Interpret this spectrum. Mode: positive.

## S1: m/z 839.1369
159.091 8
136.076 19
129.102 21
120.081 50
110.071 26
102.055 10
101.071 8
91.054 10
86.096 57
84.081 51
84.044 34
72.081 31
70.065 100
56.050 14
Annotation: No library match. No confident formula. Small ions: 159.091 C10H11N2+, 136.076 C8H10NO+, 110.071 C5H8N3+, 102.055 C4H8NO2+, 101.071 C4H9N2O+, 91.054 C7H7+, 86.096 C5H12N+, 84.081 C5H10N+, 84.044 C4H6NO+, 72.081 C4H10N+, 70.065 C4H8N+, 56.050 C3H6N+. Often a marker: 136.076 (tyrosine immonium), 110.071 (histidine immonium), 86.096 (leucine or isoleucine immonium); isomers are possible. It comes off at 5.3 min.

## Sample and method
Source: Mus musculus
MS platform: Q Exactive
Study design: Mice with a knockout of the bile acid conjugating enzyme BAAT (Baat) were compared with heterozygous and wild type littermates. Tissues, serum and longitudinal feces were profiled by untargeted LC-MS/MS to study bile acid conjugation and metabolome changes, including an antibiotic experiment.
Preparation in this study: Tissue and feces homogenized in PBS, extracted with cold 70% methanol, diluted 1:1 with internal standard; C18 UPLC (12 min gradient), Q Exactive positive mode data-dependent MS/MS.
Genotype: Baat knockout
Extract: 70% methanol
Material: feces
Project: BAAT knockout mouse metabolome
Tags: Mouse, bile acid, BAAT
